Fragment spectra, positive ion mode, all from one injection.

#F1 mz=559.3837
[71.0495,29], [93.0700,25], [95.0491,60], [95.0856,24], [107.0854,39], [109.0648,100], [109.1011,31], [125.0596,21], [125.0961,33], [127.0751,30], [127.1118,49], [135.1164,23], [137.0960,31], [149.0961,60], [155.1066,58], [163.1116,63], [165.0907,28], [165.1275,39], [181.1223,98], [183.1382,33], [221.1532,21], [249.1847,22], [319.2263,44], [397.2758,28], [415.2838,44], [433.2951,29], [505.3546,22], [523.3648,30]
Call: Low-mass fragments fit 165.1275 C11H17O+, 163.1116 C11H15O+, 155.1066 C9H15O2+, 149.0961 C10H13O+, 137.0960 C9H13O+, 135.1164 C10H15+, 127.1118 C8H15O+, 127.0751 C7H11O2+, 125.0961 C8H13O+, 125.0596 C7H9O2+, 109.1011 C8H13+, 109.0648 C7H9O+, 107.0854 C8H11+, 95.0856 C7H11+, 95.0491 C6H7O+, 93.0700 C7H9+, 71.0495 C4H7O+. Elutes at 4.5 min.

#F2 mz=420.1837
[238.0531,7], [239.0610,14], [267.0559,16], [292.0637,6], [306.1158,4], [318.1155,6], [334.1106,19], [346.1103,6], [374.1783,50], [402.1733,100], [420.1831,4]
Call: Tentative formulas, best first: C22H30NO5S+ 0.87. Top candidate: [M+H]+ of C22H29NO5S. Under C22H30NO5S+: assigned ions: 402.1733 C22H28NO4S+, 374.1783 C21H28NO3S+, 346.1103 C18H20NO4S+, 334.1106 C17H20NO4S+, 318.1155 C17H20NO3S+, 306.1158 C16H20NO3S+, 292.0637 C14H14NO4S+, 238.0531 C11H12NO3S+. Precursor loses H2O to 402.1733, CH2O2 to 374.1783. Elutes at 4.5 min.

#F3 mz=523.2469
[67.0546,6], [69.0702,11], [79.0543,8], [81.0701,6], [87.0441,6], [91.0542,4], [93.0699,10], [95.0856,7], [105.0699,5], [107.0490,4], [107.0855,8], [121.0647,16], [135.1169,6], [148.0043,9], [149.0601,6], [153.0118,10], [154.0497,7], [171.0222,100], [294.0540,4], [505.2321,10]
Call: Tentative formulas, best first: C26H39N2O7S+ 0.41. Low-mass fragments fit 154.0497 C7H8NO3+, 135.1169 C10H15+, 121.0647 C8H9O+, 107.0855 C8H11+, 95.0856 C7H11+, 93.0699 C7H9+, 87.0441 C4H7O2+, 81.0701 C6H9+, 79.0543 C6H7+, 69.0702 C5H9+, 67.0546 C5H7+. Elutes at 4.5 min.

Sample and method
Source given for the study: environmental samples
Mass spectrometer: Q Exactive
Run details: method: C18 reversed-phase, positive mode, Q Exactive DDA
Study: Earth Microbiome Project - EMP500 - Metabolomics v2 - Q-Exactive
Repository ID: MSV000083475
